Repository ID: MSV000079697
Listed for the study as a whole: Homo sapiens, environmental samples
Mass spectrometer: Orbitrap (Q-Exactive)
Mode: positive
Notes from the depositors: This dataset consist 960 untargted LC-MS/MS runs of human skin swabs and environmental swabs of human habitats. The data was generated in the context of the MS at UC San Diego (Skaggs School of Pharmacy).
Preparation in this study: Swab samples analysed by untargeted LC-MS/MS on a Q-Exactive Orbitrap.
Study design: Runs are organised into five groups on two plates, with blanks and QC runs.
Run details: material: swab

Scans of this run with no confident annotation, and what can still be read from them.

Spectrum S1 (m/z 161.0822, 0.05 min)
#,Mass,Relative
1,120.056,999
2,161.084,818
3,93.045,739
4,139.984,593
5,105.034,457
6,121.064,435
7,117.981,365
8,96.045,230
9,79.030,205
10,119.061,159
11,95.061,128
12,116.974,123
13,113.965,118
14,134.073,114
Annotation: Losses from the precursor: HCN to 134.073. Small ions: 120.056 C6H6N3+, 93.045 C5H5N2+.

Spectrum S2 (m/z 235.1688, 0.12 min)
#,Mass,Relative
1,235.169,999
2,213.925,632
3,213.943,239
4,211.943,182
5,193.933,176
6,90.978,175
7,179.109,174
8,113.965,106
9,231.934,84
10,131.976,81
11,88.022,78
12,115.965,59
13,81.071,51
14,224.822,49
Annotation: The ion is C15H23O2+. This scan alone may not settle the call. Some main peaks are unassigned, so the spectrum may be mixed.

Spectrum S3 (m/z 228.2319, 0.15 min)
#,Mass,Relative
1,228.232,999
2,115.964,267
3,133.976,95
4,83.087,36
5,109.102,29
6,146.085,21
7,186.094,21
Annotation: The ion is C14H30NO+. This scan alone may not settle the call.
